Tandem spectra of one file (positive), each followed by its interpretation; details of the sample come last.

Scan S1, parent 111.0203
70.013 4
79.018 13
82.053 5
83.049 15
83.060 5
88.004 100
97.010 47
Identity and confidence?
No confident match or formula. RT = 3.8 min

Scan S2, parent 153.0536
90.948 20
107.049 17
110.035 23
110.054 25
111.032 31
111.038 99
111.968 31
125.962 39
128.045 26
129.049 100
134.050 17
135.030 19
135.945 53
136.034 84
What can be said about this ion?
Fragments with one fitting formula: 110.035 C4H4N3O+, 107.049 C7H7O+. RT = 3.3 min

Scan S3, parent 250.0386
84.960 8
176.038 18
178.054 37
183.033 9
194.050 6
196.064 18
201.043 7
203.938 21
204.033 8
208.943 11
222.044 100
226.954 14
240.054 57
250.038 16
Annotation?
Reads as calcium adduct ion (CaC10H12NO4+). Confidence 0.76. RT = 3.6 min

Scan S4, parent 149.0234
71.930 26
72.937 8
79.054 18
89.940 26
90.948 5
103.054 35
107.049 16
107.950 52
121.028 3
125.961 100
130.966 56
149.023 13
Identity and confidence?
Reads as inorganic or metal-containing ion. Confidence 0.80. RT = 3.8 min

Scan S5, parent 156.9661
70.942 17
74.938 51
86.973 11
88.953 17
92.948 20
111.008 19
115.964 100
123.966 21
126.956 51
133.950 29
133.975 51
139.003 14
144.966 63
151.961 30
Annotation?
Reads as inorganic or metal-containing ion. Confidence 0.80. RT = 3.7 min

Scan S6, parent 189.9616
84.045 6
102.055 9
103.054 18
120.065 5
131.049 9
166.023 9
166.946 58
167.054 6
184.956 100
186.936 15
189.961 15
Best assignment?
Reads as inorganic or metal-containing ion. Confidence 0.80. RT = 3.7 min

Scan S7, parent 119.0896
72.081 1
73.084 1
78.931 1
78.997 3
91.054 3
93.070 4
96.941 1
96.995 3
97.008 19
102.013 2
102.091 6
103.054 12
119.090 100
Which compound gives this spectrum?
Not annotated. RT = 3.5 min

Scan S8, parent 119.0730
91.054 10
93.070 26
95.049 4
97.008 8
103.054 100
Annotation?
Fragments with one fitting formula: 103.054 C8H7+, 91.054 C7H7+. RT = 3.6 min

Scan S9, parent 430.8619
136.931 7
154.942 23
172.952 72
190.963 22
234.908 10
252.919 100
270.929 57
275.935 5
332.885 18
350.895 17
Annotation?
Reads as inorganic or metal-containing ion. Confidence 0.80. RT = 3.9 min

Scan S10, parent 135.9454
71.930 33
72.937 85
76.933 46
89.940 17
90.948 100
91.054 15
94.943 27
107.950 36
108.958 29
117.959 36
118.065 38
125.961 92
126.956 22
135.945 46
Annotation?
Reads as inorganic or metal-containing ion. Confidence 0.80. RT = 3.5 min

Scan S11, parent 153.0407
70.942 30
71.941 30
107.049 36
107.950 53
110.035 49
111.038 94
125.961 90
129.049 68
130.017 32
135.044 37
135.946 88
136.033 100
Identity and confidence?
Best ion formula, uncertain: C5H5N4O2+. This spectrum alone may not be enough to confirm it. RT = 3.5 min

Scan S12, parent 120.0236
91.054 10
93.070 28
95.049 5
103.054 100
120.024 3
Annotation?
Unassigned. RT = 3.6 min

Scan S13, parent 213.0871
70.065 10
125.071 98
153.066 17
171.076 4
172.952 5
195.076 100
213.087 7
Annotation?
[M+H]+ of C9H12N2O4; a weak lead is O=C(O)CC1NC(=O)C2CCCN2C1=O or something close to it. Class: Carboxylic acids and derivatives. Confidence 0.57. RT = 3.9 min.
Ranked candidates for C9H12N2O4 [M+H]+: 0.57 O=C(O)CC1NC(=O)C2CCCN2C1=O | 0.43 something else
Fragment ions: 213.087: C9H13N2O4+ precursor | 195.076: C9H11N2O3+ loss of H2O | 153.066: C7H9N2O2+ loss of C2H4O2 | 125.071: C6H9N2O+ loss of C3H4O3 | 70.065: C4H8N+ loss of C5H5NO4

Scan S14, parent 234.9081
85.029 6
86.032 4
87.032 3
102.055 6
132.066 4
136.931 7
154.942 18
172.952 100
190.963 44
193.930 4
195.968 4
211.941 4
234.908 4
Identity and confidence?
Reads as inorganic or metal-containing ion. Confidence 0.80. RT = 3.9 min

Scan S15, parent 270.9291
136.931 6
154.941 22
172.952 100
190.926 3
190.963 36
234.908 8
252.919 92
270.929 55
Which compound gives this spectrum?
Reads as inorganic or metal-containing ion. Confidence 0.80. RT = 3.9 min

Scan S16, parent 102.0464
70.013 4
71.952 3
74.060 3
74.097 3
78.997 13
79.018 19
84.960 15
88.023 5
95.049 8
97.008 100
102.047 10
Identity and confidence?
No confident match or formula. RT = 3.6 min

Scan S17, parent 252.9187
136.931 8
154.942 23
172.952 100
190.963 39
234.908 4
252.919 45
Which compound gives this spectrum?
Reads as inorganic or metal-containing ion. Confidence 0.80. RT = 3.9 min

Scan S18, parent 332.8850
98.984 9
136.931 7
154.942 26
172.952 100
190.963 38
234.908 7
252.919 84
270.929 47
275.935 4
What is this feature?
Reads as inorganic or metal-containing ion. Confidence 0.80. RT = 3.9 min

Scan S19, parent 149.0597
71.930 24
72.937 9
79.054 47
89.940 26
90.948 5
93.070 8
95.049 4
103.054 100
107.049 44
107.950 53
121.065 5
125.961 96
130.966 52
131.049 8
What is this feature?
C9H9O2+; most likely C9H8O2 as [M+H]+. No structure assigned. RT = 3.6 min

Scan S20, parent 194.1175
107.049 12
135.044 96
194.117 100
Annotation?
[M]+ of C11H16NO2; a weak lead is (4-carboxyphenyl)methyl-trimethylazanium, C[N+](C)(C)Cc1ccc(C(=O)O)cc1 or something close to it. Confidence 0.52. RT = 3.6 min.
Ranked candidates for C11H16NO2 [M]+: 0.34 (4-carboxyphenyl)methyl-trimethylazanium, C[N+](C)(C)Cc1ccc(C(=O)O)cc1 | 0.06 (3-carboxyphenyl)methyl-trimethylazanium, C[N+](C)(C)Cc1cccc(C(=O)O)c1 | 0.60 something else
Fragment ions: 194.117: C11H16NO2+ precursor | 135.044: C8H7O2+ loss of C3H9N | 107.049: C7H7O+ loss of C4H9NO

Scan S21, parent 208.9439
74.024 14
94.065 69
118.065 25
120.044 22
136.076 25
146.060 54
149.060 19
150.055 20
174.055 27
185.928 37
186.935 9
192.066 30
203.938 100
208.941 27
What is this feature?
Reads as inorganic or metal-containing ion. A better scan would help confirm this. Confidence 0.78. RT = 3.5 min

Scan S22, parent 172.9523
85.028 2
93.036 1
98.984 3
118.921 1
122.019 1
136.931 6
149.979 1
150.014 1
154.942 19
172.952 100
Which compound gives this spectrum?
Reads as inorganic or metal-containing ion. Confidence 0.80. RT = 3.8 min

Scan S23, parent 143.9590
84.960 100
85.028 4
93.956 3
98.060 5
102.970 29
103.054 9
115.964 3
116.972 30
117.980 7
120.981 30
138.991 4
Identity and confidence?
Reads as inorganic or metal-containing ion. A better scan would help confirm this. Confidence 0.78. RT = 3.7 min

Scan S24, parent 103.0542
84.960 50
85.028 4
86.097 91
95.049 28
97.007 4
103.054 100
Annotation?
Unassigned. RT = 3.5 min

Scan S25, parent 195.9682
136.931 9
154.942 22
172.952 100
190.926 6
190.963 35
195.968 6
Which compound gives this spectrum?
Reads as inorganic or metal-containing ion. Confidence 0.80. RT = 3.8 min

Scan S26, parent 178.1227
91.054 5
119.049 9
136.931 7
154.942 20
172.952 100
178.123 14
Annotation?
Best ion formula, uncertain: C11H16NO+. Much of the strong signal is not assigned to this ion. RT = 3.8 min

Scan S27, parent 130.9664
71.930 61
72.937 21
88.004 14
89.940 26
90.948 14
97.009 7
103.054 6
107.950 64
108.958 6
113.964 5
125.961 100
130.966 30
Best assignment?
Reads as inorganic or metal-containing ion. Confidence 0.80. RT = 3.9 min

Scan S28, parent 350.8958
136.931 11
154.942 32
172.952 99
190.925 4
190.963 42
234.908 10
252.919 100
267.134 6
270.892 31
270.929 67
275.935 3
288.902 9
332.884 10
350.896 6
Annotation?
Reads as inorganic or metal-containing ion. Confidence 0.80. RT = 3.9 min

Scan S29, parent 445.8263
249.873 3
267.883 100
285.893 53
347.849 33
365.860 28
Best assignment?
Reads as inorganic or metal-containing ion. Confidence 0.80. RT = 3.9 min

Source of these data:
Listed for the study as a whole: Penicillium, Ampelomyces
MS platform: Q Exactive
Time: 1 week
Material: fungal mycelium culture extract
Method: Q Exactive, Scherzo column
Study: Fungal symbiont annotation validation
MassIVE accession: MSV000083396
